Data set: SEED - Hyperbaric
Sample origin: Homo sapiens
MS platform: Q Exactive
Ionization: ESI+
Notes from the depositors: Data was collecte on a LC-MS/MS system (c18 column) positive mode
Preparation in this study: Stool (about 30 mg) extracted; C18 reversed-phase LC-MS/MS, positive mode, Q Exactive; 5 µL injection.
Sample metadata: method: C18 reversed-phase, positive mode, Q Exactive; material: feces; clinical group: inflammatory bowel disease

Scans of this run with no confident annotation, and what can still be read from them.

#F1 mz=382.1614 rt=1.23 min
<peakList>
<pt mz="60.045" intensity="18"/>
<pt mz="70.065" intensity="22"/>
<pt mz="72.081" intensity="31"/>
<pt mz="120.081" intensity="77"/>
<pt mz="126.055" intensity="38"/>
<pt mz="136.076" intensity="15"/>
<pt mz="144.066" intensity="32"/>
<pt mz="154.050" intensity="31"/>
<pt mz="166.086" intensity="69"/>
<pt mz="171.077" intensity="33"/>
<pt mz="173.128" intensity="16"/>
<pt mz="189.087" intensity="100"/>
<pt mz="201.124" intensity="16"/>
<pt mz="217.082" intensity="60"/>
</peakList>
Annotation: Likely Ser-Glu-Phe, NC(CO)C(=O)NC(CCC(=O)O)C(=O)NC(Cc1ccccc1)C(=O)O or a close isomer (C17H23N3O7, [M+H]+). Confidence 0.72.
Structure candidates for C17H23N3O7 [M+H]+, most likely first: Ser-Glu-Phe, NC(CO)C(=O)NC(CCC(=O)O)C(=O)NC(Cc1ccccc1)C(=O)O: 0.72 | other: 0.28
Peaks: m/z 60.045 C2H6NO+ | m/z 70.065 C4H8N+ | m/z 72.081 C4H10N+ | m/z 120.081 C8H10N+ | m/z 126.055 C6H8NO2+ | m/z 136.076 C8H10NO+ | m/z 144.066 C6H10NO3+ | m/z 154.050 C7H8NO3+ | m/z 166.086 C9H12NO2+ | m/z 171.077 C7H11N2O3+ | m/z 173.128 C8H17N2O2+ | m/z 189.087 C7H13N2O4+ | m/z 201.124 C9H17N2O3+ | m/z 217.082 C8H13N2O5+

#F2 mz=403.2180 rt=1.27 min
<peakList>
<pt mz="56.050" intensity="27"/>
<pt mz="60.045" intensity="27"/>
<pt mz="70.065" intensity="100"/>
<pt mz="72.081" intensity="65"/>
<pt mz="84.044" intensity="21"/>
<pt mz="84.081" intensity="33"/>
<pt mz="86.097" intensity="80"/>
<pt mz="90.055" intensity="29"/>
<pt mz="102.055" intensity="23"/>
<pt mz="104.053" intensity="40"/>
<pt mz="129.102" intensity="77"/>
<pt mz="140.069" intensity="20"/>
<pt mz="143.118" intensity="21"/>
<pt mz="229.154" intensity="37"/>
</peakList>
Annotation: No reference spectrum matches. Formula candidates: C17H31N4O7+, score 0.23. Low-mass fragments fit 143.118 C7H15N2O+, 129.102 C6H13N2O+, 102.055 C4H8NO2+, 90.055 C3H8NO2+, 86.097 C5H12N+, 84.081 C5H10N+, 84.044 C4H6NO+, 72.081 C4H10N+, 70.065 C4H8N+, 60.045 C2H6NO+, 56.050 C3H6N+.

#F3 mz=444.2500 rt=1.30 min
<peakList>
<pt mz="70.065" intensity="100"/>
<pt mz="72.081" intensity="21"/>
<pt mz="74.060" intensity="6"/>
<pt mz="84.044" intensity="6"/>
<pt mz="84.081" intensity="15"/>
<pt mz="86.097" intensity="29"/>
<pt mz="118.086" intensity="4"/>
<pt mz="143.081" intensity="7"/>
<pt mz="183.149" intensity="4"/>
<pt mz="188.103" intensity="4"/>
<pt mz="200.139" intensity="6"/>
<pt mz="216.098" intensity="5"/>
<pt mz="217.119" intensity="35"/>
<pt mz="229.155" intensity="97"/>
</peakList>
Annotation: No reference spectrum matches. Formula candidates: C24H34N3O5+, score 0.08. Low-mass fragments fit 143.081 C6H11N2O2+, 86.097 C5H12N+, 84.081 C5H10N+, 84.044 C4H6NO+, 74.060 C3H8NO+, 72.081 C4H10N+, 70.065 C4H8N+.

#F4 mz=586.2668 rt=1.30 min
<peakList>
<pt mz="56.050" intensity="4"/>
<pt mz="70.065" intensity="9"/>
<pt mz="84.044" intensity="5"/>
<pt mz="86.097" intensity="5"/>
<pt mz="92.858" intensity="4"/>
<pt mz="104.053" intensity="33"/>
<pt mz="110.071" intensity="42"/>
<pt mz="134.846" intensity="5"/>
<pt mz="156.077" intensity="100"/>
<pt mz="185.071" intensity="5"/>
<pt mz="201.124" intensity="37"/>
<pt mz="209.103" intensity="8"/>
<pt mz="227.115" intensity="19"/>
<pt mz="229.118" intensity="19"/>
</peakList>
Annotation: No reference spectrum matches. No confident formula. Low-mass fragments fit 156.077 C6H10N3O2+, 110.071 C5H8N3+, 86.097 C5H12N+, 84.044 C4H6NO+, 70.065 C4H8N+.

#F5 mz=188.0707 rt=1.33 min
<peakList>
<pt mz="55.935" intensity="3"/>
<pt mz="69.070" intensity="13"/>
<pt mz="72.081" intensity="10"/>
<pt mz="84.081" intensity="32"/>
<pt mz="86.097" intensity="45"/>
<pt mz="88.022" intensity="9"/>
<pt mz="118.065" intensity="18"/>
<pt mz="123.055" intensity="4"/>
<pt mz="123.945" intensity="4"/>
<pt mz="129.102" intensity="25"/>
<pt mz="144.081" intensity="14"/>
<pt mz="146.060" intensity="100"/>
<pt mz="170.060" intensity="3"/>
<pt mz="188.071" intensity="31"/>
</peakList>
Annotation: The ion is C11H10NO2+. A better scan would help confirm this. Confidence 0.97.
Peaks: m/z 118.065 C8H8N+ (C3H2O2 lost) | m/z 144.081 C10H10N+ (CO2 lost) | m/z 146.060 C9H8NO+ (C2H2O lost) | m/z 188.071 C11H10NO2+ (precursor)

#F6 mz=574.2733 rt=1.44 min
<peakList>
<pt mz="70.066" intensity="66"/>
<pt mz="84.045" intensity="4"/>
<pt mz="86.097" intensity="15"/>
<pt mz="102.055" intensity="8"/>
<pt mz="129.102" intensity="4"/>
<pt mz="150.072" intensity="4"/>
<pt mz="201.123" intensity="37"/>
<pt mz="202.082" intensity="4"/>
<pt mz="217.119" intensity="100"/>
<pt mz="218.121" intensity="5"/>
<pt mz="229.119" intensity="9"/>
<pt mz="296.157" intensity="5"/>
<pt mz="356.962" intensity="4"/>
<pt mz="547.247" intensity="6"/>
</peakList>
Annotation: Ion C24H40N5O11+, likely [M+H]+ of C24H39N5O11; structure open. Likely class: Polypeptides. Confidence 0.81.
Peaks: m/z 70.066 C4H8N+ | m/z 84.045 C4H6NO+ | m/z 86.097 C5H12N+ | m/z 102.055 C4H8NO2+ | m/z 129.102 C6H13N2O+ | m/z 201.123 C9H17N2O3+ | m/z 202.082 C7H12N3O4+ | m/z 217.119 C9H17N2O4+ | m/z 229.119 C10H17N2O4+ | m/z 296.157 C9H22N5O6+

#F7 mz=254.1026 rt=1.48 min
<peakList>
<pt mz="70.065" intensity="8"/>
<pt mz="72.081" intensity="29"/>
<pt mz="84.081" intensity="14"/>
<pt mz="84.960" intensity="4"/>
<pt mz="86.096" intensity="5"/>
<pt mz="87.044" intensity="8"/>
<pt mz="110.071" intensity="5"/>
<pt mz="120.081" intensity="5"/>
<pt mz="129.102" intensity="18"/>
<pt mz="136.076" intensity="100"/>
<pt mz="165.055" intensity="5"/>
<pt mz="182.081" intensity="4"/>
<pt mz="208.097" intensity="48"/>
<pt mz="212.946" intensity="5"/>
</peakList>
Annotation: Likely N-Lactoyl-tyrosine (N-Lac-Tyr), CC(O)C(=O)NC(Cc1ccc(O)cc1)C(=O)O (C12H15NO5, [M+H]+). Confidence 0.83.
Structure candidates for C12H15NO5 [M+H]+, most likely first: N-Lactoyl-tyrosine (N-Lac-Tyr), CC(O)C(=O)NC(Cc1ccc(O)cc1)C(=O)O: 0.83 | other: 0.17
Peaks: m/z 70.065 C4H8N+ | m/z 72.081 C4H10N+ | m/z 84.081 C5H10N+ | m/z 86.096 C5H12N+ | m/z 87.044 C4H7O2+ | m/z 120.081 C8H10N+ phenylalanine immonium | m/z 136.076 C8H10NO+ tyrosine immonium | m/z 165.055 C9H9O3+ from *C(Cc1ccc(O)cc1)C(=O)O | m/z 182.081 C9H12NO3+ from *NC(Cc1ccc(O)cc1)C(=O)O | m/z 208.097 C11H14NO3+ (CH2O2 lost)

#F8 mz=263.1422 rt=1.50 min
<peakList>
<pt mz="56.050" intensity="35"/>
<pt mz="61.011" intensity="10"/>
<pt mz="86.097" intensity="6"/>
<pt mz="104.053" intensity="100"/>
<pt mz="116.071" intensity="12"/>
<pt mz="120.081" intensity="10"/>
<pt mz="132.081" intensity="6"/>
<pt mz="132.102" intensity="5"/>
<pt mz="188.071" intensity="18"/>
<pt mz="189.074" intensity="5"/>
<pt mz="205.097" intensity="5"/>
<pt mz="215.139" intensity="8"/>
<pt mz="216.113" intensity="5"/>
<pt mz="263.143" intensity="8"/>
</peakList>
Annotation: Ion C11H23N2O3S+, likely [M+H]+ of C11H22N2O3S; structure open. Likely class: Carboxylic acids and derivatives. Confidence 0.95.
Structure candidates for C11H22N2O3S [M+H]+, most likely first: methionylisoleucine, CCC(C)C(NC(=O)C(N)CCSC)C(=O)O: 0.30 | Met-Leu, CSCCC(N)C(=O)NC(CC(C)C)C(=O)O: 0.17 | other: 0.53
Peaks: m/z 56.050 C3H6N+ | m/z 61.011 C2H5S+ | m/z 86.097 C5H12N+ | m/z 104.053 C4H10NS+ | m/z 116.071 C5H10NO2+ | m/z 120.081 C8H10N+ | m/z 132.081 C9H10N+ | m/z 132.102 C6H14NO2+ | m/z 215.139 C10H19N2O3+ (CH4S lost) | m/z 263.143 C11H23N2O3S+ (precursor)

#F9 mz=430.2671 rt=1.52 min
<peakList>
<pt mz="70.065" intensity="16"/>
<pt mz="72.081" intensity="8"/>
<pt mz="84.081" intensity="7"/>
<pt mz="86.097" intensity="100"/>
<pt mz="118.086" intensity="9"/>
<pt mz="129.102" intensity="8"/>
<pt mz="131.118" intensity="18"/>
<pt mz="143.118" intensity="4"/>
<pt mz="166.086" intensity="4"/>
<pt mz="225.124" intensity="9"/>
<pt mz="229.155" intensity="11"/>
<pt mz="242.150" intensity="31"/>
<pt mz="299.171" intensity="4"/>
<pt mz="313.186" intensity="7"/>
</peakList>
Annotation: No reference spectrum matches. No confident formula. Low-mass fragments fit 131.118 C6H15N2O+, 129.102 C6H13N2O+, 118.086 C5H12NO2+, 86.097 C5H12N+, 84.081 C5H10N+, 72.081 C4H10N+, 70.065 C4H8N+.

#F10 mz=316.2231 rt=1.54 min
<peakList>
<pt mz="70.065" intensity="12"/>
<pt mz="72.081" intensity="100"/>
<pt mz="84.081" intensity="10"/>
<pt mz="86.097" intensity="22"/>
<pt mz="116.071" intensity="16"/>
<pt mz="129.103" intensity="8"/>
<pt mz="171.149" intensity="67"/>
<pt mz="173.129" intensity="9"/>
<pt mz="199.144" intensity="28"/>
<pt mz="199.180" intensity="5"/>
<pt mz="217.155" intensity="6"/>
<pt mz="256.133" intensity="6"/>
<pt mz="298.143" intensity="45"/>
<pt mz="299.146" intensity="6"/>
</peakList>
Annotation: Tentatively CC(C)C(N)C(=O)NC(C(=O)NC(C(=O)O)C(C)C)C(C)C or a related isomer (C15H29N3O4, [M+H]+). Likely class: Polypeptides. Confidence 0.70.
Structure candidates for C15H29N3O4 [M+H]+, most likely first: CC(C)C(N)C(=O)NC(C(=O)NC(C(=O)O)C(C)C)C(C)C: 0.70 | other: 0.30
Peaks: m/z 70.065 C4H8N+ | m/z 72.081 C4H10N+ | m/z 84.081 C5H10N+ | m/z 86.097 C5H12N+ | m/z 116.071 C5H10NO2+ | m/z 129.103 C6H13N2O+ | m/z 171.149 C9H19N2O+ | m/z 173.129 C8H17N2O2+ | m/z 199.144 C10H19N2O2+ | m/z 199.180 C11H23N2O+ | m/z 217.155 C10H21N2O3+ (C5H9NO lost)

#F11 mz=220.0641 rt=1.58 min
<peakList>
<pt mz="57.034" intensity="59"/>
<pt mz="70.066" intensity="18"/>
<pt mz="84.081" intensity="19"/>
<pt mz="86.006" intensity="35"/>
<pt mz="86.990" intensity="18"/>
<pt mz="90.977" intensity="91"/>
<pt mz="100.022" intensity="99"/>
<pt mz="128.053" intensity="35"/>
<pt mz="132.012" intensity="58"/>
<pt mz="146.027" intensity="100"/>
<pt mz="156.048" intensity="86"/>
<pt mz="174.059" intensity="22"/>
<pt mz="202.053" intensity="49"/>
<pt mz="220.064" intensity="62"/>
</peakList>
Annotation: Ion formula probably C8H14NO4S+. Confidence 0.56.
Structure candidates for C8H13NO4S [M+H]+, most likely first: CC1=NC2C(OC(CO)C(O)C2O)S1: 0.23 | other: 0.77
Peaks: m/z 57.034 C3H5O+ | m/z 70.066 C4H8N+ | m/z 84.081 C5H10N+ | m/z 86.006 C3H4NS+ | m/z 86.990 C3H3OS+ | m/z 100.022 C4H6NS+ | m/z 128.053 C6H10NS+ (C2H4O4 lost) | m/z 132.012 C4H6NO2S+ (C4H8O2 lost) | m/z 146.027 C5H8NO2S+ (C3H6O2 lost) | m/z 156.048 C7H10NOS+ (CH2O2 + H2O lost) | m/z 174.059 C7H12NO2S+ (CH2O2 lost) | m/z 202.053 C8H12NO3S+ (H2O lost) | m/z 220.064 C8H14NO4S+ (precursor)

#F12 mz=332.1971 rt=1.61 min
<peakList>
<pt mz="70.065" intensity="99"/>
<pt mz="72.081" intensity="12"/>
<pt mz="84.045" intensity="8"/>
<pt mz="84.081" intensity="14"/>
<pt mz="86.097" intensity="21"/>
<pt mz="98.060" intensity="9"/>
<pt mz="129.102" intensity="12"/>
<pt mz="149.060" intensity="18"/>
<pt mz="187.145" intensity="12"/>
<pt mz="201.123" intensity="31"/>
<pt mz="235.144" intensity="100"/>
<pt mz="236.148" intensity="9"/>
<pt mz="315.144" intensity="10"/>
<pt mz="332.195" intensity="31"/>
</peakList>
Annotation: Ion formula probably C18H26N3O3+. This spectrum alone may not be enough to confirm it. Confidence 0.61.
Structure candidates for C18H25N3O3 [M+H]+, most likely first: CN(C)CCCCC(NC(=O)Cc1c[nH]c2ccccc12)C(=O)O (in silico): 0.11 | other: 0.89
Peaks: m/z 70.065 C4H8N+ | m/z 72.081 C4H10N+ | m/z 84.045 C4H6NO+ | m/z 84.081 C5H10N+ | m/z 86.097 C5H12N+ | m/z 98.060 C5H8NO+ | m/z 129.102 C6H13N2O+ | m/z 149.060 C9H9O2+ | m/z 201.123 C9H17N2O3+ | m/z 235.144 C13H19N2O2+ (C5H7NO lost) | m/z 332.195 C18H26N3O3+ (precursor)

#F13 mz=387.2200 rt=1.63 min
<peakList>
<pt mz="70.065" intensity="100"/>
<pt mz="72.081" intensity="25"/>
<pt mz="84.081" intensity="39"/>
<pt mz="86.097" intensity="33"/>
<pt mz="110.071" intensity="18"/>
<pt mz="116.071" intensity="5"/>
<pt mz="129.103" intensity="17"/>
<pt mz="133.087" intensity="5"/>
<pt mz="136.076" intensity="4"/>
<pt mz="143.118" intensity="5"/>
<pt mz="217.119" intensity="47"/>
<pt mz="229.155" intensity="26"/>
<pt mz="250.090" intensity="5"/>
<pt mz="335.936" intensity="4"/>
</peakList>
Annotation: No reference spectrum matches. No confident formula. Low-mass fragments fit 129.103 C6H13N2O+, 116.071 C5H10NO2+, 110.071 C5H8N3+, 86.097 C5H12N+, 84.081 C5H10N+, 72.081 C4H10N+, 70.065 C4H8N+.

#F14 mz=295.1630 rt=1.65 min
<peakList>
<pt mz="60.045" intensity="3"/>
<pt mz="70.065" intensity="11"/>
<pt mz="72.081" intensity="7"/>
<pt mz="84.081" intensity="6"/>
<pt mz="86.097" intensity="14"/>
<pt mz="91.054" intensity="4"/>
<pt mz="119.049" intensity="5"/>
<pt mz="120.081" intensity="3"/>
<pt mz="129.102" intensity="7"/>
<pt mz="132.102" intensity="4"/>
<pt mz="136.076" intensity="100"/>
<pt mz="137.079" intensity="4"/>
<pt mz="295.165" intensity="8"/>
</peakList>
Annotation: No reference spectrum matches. Formula candidates: C13H24N2NaO4+, score 0.11. Low-mass fragments fit 129.102 C6H13N2O+, 86.097 C5H12N+, 84.081 C5H10N+, 72.081 C4H10N+, 70.065 C4H8N+.

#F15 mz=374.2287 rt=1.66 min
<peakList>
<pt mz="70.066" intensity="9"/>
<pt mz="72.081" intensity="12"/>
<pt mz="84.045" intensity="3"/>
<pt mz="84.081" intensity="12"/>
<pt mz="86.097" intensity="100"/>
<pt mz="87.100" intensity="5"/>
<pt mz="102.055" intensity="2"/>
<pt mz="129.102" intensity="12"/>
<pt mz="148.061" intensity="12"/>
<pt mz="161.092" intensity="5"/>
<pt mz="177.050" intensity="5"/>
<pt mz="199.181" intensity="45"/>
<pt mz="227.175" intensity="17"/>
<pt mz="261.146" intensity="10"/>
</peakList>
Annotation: Tentatively Ile-Ile-Glu, CCC(C)C(N)C(=O)NC(C(=O)NC(CCC(=O)O)C(=O)O)C(C)CC or a related isomer (C17H31N3O6, [M+H]+). Confidence 0.51.
Structure candidates for C17H31N3O6 [M+H]+, most likely first: Ile-Ile-Glu, CCC(C)C(N)C(=O)NC(C(=O)NC(CCC(=O)O)C(=O)O)C(C)CC: 0.16 | Leu-Leu-Glu, CC(C)CC(N)C(=O)NC(CC(C)C)C(=O)NC(CCC(=O)O)C(=O)O: 0.10 | Ile-Leu-Glu, CCC(C)C(N)C(=O)NC(CC(C)C)C(=O)NC(CCC(=O)O)C(=O)O: 0.07 | Leu-Ile-Glu, CCC(C)C(NC(=O)C(N)CC(C)C)C(=O)NC(CCC(=O)O)C(=O)O: 0.05 | other: 0.62
Peaks: m/z 70.066 C4H8N+ | m/z 72.081 C4H10N+ | m/z 84.081 C5H10N+ | m/z 86.097 C5H12N+ | m/z 129.102 C6H13N2O+ | m/z 148.061 C5H10NO4+ | m/z 161.092 C6H13N2O3+ | m/z 177.050 C5H9N2O5+ | m/z 199.181 C11H23N2O+ | m/z 227.175 C12H23N2O2+ | m/z 261.146 C11H21N2O5+
